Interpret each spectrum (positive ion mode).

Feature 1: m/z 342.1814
70.066   44 "C4H8N+"
74.097   15 "C4H12N+"
86.097   9 "C5H12N+"
130.065   8 "C9H8N+"
134.060   7 "C8H8NO+"
144.081   7 "C10H10N+"
181.133   7 "C10H17N2O+"
183.092   72 "C12H11N2+"
197.092   9 "C9H13N2O3+"
211.087   11 "C13H11N2O+"
212.072   4
217.134   35 "C13H17N2O+"
245.128   17 "C14H17N2O2+ (C5H7NO lost)"
279.150   7 "C18H19N2O+ (CH5NO2 lost)"
296.176   8 "C18H22N3O+ (CH2O2 lost)"
314.185   6
319.051   12
342.182   100 "precursor"
ID: C19H24N3O3+; most likely C19H23N3O3 as [M+H]+. No structure assigned. Estimated probability 0.80. Observed at 160 s.

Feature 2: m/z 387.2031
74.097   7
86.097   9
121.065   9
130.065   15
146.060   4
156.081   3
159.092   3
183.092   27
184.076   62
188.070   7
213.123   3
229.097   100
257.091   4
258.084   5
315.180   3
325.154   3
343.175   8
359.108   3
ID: Tentative formulas, best first: C20H27N4O4+ (75% of fragment height). Top candidate: [M+H]+ of C20H26N4O4. If C20H27N4O4+: peaks explained: 229.097 C13H13N2O2+, 188.070 C11H10NO2+, 184.076 C12H10NO+, 183.092 C12H11N2+, 146.060 C9H8NO+, 130.065 C9H8N+, 121.065 C8H9O+, 86.097 C5H12N+, 74.097 C4H12N+. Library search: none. Observed at 154 s.

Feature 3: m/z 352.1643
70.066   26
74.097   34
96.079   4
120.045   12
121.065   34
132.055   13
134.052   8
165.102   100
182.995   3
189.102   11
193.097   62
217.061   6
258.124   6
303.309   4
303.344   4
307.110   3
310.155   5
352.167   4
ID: By mass alone: 165.102 C9H13N2O+, 121.065 C8H9O+, 74.097 C4H12N+, 70.066 C4H8N+. Formula: undetermined. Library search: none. Observed at 162 s.

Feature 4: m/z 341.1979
86.097   5 "C5H12N+"
155.119   6 "C8H15N2O+"
159.092   35 "C10H11N2+"
163.124   3 "C10H15N2+"
171.092   65 "C11H11N2+"
183.093   14 "C12H11N2+"
183.109   2
200.118   15 "C12H14N3+"
224.090   3
228.114   4 "C13H14N3O+"
228.150   4 "C14H18N3+"
234.123   4 "C12H16N3O2+"
235.127   11
256.109   5 "C14H14N3O2+ (C5H11N lost)"
268.181   3 "C17H22N3+ (C2H3NO2 lost)"
295.164   4
324.171   14 "C19H22N3O2+ (NH3 lost)"
341.199   100 "precursor"
ID: C19H25N4O2+; most likely C19H24N4O2 as [M+H]+. No structure assigned. Estimated probability 0.85. Observed at 153 s.

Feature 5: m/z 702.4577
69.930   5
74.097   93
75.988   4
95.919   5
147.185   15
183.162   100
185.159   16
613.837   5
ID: By mass alone: 74.097 C4H12N+. Tentative formulas, best first: C40H64NO9+ (54% of fragment height). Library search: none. Observed at 158 s.

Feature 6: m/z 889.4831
70.066   100 "C4H8N+"
72.081   7 "C4H10N+"
120.082   7 "C8H10N+"
127.087   11 "C6H11N2O+"
136.076   19 "C8H10NO+"
155.081   29 "C7H11N2O2+"
217.133   26 "C11H15N5+•"
229.155   82 "C11H21N2O3+"
235.144   13 "C13H19N2O2+"
241.124   6 "C16H17O2+"
245.129   20 "C14H17N2O2+"
263.139   12 "C14H19N2O3+"
286.176   23 "C11H22N6O3+•"
383.229   67
426.777   6
453.055   6
468.938   6
627.346   12
ID: [M+H]+ of C46H64N8O10; a weak lead is CCC(C)C(NC(=O)C1CCCN1C(=O)CNC(=O)C1CCCN1C(=O)C(Cc1ccccc1)NC(=O)C1CCCN1C(=O)C(Cc1ccc(O)cc1)NC(=O)C(N)C(C)C)C(=O)O or something close to it. Class: Carboxylic acids and derivatives. Estimated probability 0.52. Observed at 165 s.
Chance of each structure for C46H64N8O10 [M+H]+: CCC(C)C(NC(=O)C1CCCN1C(=O)CNC(=O)C1CCCN1C(=O)C(Cc1ccccc1)NC(=O)C1CCCN1C(=O)C(Cc1ccc(O)cc1)NC(=O)C(N)C(C)C)C(=O)O (23%); CCC(C)C(NC(=O)C1CCCN1C(=O)CNC(=O)C1CCCN1C(=O)C(Cc1ccccc1)NC(=O)C1CCCN1C(=O)C(NC(=O)C(N)Cc1ccc(O)cc1)C(C)C)C(=O)O (in silico) (3%); not listed (74%)

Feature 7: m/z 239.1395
82.066   9 "C5H8N+"
84.081   7 "C5H10N+"
94.029   15 "C5H4NO+"
110.060   32 "C6H8NO+"
118.066   7 "C8H8N+"
122.097   10 "C8H12N+"
127.087   3
130.086   4 "C6H12NO2+"
135.104   3
150.128   100 "C10H16N+ (C2H3NO3 lost)"
165.139   9 "C10H17N2+ (C2H2O3 lost)"
168.081   4
194.117   6 "C11H16NO2+ (CH3NO lost)"
197.106   4
211.089   10
211.144   21 "C11H19N2O2+ (CO lost)"
220.875   4
221.071   18
ID: Ion formula probably C12H19N2O3+. Estimated probability 0.59. Observed at 149 s.

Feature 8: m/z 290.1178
53.001   2
91.055   6 "C7H7+"
129.070   3
130.065   4 "C9H8N+"
163.060   3
168.081   2
210.092   3
230.096   26 "C17H12N+ (C2H4O2 lost)"
231.105   4
244.112   100 "C18H14N+ (CH2O2 lost)"
244.141   5
272.106   5
ID: C19H16NO2+; most likely C19H15NO2 as [M+H]+. No structure assigned. Estimated probability 0.76. Observed at 152 s.

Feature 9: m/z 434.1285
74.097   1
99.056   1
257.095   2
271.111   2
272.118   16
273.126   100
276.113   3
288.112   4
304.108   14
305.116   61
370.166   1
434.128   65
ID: Formula: undetermined. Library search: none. Observed at 167 s.

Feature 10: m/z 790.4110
70.066   100 "C4H8N+"
74.097   11 "C4H12N+"
120.081   24 "C8H10N+"
127.087   17 "C6H11N2O+"
132.055   9 "C7H6N3+"
136.075   26 "C8H10NO+"
155.081   38 "C7H11N2O2+"
217.132   9
229.155   70 "C11H21N2O3+"
233.127   14 "C11H15N5O+•"
245.128   9 "C14H17N2O2+"
261.122   10
270.143   5
286.176   24 "C11H22N6O3+•"
383.228   46 "C17H35O9+"
530.289   5 "C29H36N7O3+"
552.175   5 "C26H26N5O9+"
790.415   5 "precursor"
ID: [M+H]+ of C41H55N7O9; a weak lead is CCC(C)C(NC(=O)C1CCCN1C(=O)CNC(=O)C1CCCN1C(=O)C(Cc1ccccc1)NC(=O)C1CCCN1C(=O)C(N)Cc1ccc(O)cc1)C(=O)O or something close to it. Estimated probability 0.69. Observed at 153 s.
Chance of each structure for C41H55N7O9 [M+H]+: CCC(C)C(NC(=O)C1CCCN1C(=O)CNC(=O)C1CCCN1C(=O)C(Cc1ccccc1)NC(=O)C1CCCN1C(=O)C(N)Cc1ccc(O)cc1)C(=O)O (69%); CC(C)CC(NC(=O)C1CCCN1C(=O)CNC(=O)C1CCCN1C(=O)C(Cc1ccccc1)NC(=O)C1CCCN1C(=O)C(N)Cc1ccc(O)cc1)C(=O)O (in silico) (3%); not listed (28%)

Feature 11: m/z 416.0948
61.011   100 "C2H5S+"
69.034   8 "C4H5O+"
75.027   32 "C3H7S+"
97.029   27 "C5H5O2+"
103.022   14 "C4H7OS+"
106.065   16 "C7H8N+"
122.060   9 "C7H8NO+"
127.021   13 "C6H7OS+"
145.032   35 "C6H9O2S+"
156.011   7 "C6H6NO2S+"
163.042   30 "C6H11O3S+"
164.071   29 "C9H10NO2+"
171.068   6
172.075   10 "C11H10NO+"
176.071   9 "C10H10NO2+"
195.053   10
270.079   6 "C12H16NO4S+"
332.069   15
ID: C16H22N3O6S2+; most likely C16H21N3O6S2 as [M+H]+. No structure assigned. Estimated probability 0.86. Observed at 160 s.
Chance of each structure for C16H21N3O6S2 [M+H]+: CSCC1OC(Nc2ccc(S(=O)(=O)Nc3cc(C)on3)cc2)C(O)C1O (in silico) (17%); not listed (83%)

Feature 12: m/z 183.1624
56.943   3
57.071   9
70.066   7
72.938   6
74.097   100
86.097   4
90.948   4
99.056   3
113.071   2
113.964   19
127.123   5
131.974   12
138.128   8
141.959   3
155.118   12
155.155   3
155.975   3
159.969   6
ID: By mass alone: 138.128 C9H16N+. Formula: undetermined. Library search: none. Observed at 151 s.

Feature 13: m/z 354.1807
57.070   4
58.982   4
70.066   8 "C4H8N+"
74.097   23 "C4H12N+"
113.090   4
134.053   4
168.172   3
181.133   6 "C10H17N2O+"
195.091   5
209.094   4
209.128   100 "C11H17N2O2+"
219.026   4
220.018   14
225.102   4
273.077   4
334.092   13
ID: C20H24N3O3+; most likely C20H23N3O3 as [M+H]+. No structure assigned. This scan alone may not settle the call. Estimated probability 0.88. Observed at 157 s.
Chance of each structure for C20H23N3O3 [M+H]+: CC(C)CC(NC(=O)CCc1nccc2c1[nH]c1ccccc12)C(=O)O (in silico) (11%); CCC(C)C(NC(=O)CCc1nccc2c1[nH]c1ccccc12)C(=O)O (in silico) (6%); not listed (83%)

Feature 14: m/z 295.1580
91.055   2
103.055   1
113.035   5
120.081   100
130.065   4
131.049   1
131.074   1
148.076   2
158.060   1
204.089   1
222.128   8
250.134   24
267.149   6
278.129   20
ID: By mass alone: 120.081 C8H10N+. Tentative formulas, best first: C14H23N4OS+ (51% of fragment height); C16H24ClN2O+ (51% of fragment height). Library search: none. Observed at 158 s.

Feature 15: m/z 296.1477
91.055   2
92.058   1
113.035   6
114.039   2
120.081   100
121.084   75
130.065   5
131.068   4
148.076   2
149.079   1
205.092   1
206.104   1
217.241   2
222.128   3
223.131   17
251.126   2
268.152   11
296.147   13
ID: Ion formula probably C18H19N2O2+. The selected precursor is its M+1 isotope peak. Observed at 169 s.

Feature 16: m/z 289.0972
144.081   1
176.071   3
243.092   35 "C17H11N2+ (CH2O2 lost)"
261.102   100 "C17H13N2O+ (CO lost)"
271.124   1
289.097   50 "precursor"
ID: [M+H]+ of C18H12N2O2; best candidate, uncertain: 1-phenyl-9H-pyrido[3,4-b]indole-3-carboxylic acid, O=C(O)c1cc2c([nH]c3ccccc32)c(-c2ccccc2)n1. Estimated probability 0.51. Observed at 168 s.
Chance of each structure for C18H12N2O2 [M+H]+: 1-phenyl-9H-pyrido[3,4-b]indole-3-carboxylic acid, O=C(O)c1cc2c([nH]c3ccccc32)c(-c2ccccc2)n1 (51%); not listed (49%)

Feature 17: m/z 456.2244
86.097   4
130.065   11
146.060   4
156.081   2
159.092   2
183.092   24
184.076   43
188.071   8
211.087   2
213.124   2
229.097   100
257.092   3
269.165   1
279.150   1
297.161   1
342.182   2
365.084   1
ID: By mass alone: 130.065 C9H8N+. Formula: undetermined. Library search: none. Observed at 168 s.

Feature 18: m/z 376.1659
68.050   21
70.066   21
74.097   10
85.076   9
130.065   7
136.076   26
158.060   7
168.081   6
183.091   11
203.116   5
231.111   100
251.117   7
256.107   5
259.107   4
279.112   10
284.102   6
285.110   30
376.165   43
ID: By mass alone: 136.076 C8H10NO+, 130.065 C9H8N+, 85.076 C4H9N2+, 74.097 C4H12N+. Formula: undetermined. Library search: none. Observed at 165 s.

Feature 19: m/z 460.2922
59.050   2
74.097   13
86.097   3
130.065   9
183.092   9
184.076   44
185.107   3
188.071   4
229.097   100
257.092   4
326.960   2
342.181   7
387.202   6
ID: By mass alone: 130.065 C9H8N+. Formula: undetermined. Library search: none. Observed at 157 s.

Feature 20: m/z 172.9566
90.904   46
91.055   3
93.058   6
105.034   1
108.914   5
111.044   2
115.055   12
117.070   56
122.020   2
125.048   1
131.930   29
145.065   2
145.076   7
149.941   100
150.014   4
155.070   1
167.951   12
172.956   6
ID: Likely inorganic or metal-containing ion. Estimated probability 0.80. Observed at 159 s.

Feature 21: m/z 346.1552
74.097   4
130.065   11 "C9H8N+"
144.081   7 "C10H10N+"
145.076   6 "C9H9N2+"
156.081   4
159.091   7 "C10H11N2+"
168.081   5 "C12H10N+"
169.076   34 "C11H9N2+"
187.087   5 "C11H11N2O+"
203.082   10 "C11H11N2O2+"
215.082   100 "C12H11N2O2+"
217.217   4
217.244   9
269.107   6 "C19H13N2+ (C2H7NO2 lost)"
283.123   13 "C20H15N2+ (CH5NO2 lost)"
285.138   6 "C20H17N2+ (CH3NO2 lost)"
329.127   3
346.155   4 "precursor"
ID: [M+H]+ of C21H19N3O2; best candidate, uncertain: O=C(O)C1Cc2c([nH]c3ccccc23)C(Cc2c[nH]c3ccccc23)N1. Estimated probability 0.64. Observed at 163 s.
Chance of each structure for C21H19N3O2 [M+H]+: O=C(O)C1Cc2c([nH]c3ccccc23)C(Cc2c[nH]c3ccccc23)N1 (64%); O=C(O)C1Cc2c([nH]c3ccccc23)C(Cc2cc3ccccc3[nH]2)N1 (4%); not listed (32%)

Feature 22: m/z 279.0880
70.065   2
106.065   6
113.035   6 "C4H5N2O2+"
120.081   3
149.108   4
155.061   19 "C10H7N2+"
183.055   42 "C11H7N2O+ (C4H4N2O lost)"
185.071   11 "C11H9N2O+ (C4H2N2O lost)"
197.133   2
201.066   16 "C11H9N2O2+ (C4H2N2 lost)"
218.104   5
218.131   7
229.061   45
233.153   3
251.137   4
261.077   3 "C15H9N4O+ (H2O lost)"
262.060   4
279.087   100 "precursor"
ID: C15H11N4O2+; most likely C15H10N4O2 as [M+H]+. No structure assigned. Estimated probability 0.98. Observed at 157 s.
Chance of each structure for C15H10N4O2 [M+H]+: O=C(c1cnc[nH]1)c1nccc2c1[nH]c1ccc(O)cc12 (in silico) (16%); O=C(c1cnc[nH]1)c1nc(O)cc2c1[nH]c1ccccc12 (in silico) (3%); not listed (81%)

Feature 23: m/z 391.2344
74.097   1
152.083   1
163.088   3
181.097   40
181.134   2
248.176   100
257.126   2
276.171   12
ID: Tentative formulas, best first: C20H31N4O4+ (89% of fragment height). Top candidate: [M+H]+ of C20H30N4O4. If C20H31N4O4+: main product ions: 276.171 C15H22N3O2+, 248.176 C14H22N3O+, 181.097 C9H13N2O2+. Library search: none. Observed at 159 s.

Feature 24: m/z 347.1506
53.066   2
60.899   2
74.097   3
118.065   3
146.023   4
185.107   100 "C12H13N2+"
201.102   2
278.262   2
303.330   4
329.138   16
347.150   100 "precursor"
ID: Ion formula probably C20H19N4O2+. Estimated probability 0.78. Observed at 160 s.

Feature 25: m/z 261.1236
70.066   28 "C4H8N+"
72.045   3
72.081   3
86.061   9 "C4H8NO+"
86.097   38 "C5H12N+"
91.055   3
98.061   9 "C5H8NO+"
105.070   4 "C8H9+"
107.050   11 "C7H7O+"
114.092   7 "C6H12NO+"
120.081   100 "C8H10N+"
136.076   34 "C8H10NO+"
148.076   3
155.082   6 "C7H11N2O2+"
188.143   11
216.138   11
233.165   6
261.123   14 "precursor"
ID: [M+H]+ of C14H16N2O3; probably cyclo(tyrosyl-prolyl), O=C1NC(Cc2ccc(O)cc2)C(=O)N2CCCC12 or a near isomer. Estimated probability 0.88. Observed at 149 s.
Chance of each structure for C14H16N2O3 [M+H]+: cyclo(tyrosyl-prolyl), O=C1NC(Cc2ccc(O)cc2)C(=O)N2CCCC12 (88%); O=C1NC2CCCN(C2=O)C1Cc1ccc(O)cc1 (6%); not listed (6%)

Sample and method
Organism or sample type: Bacillus subtilis
Sample: treatment: sulfamethoxazole
Data set: ChemProp2-Xenobiotic Metabolism
Accession: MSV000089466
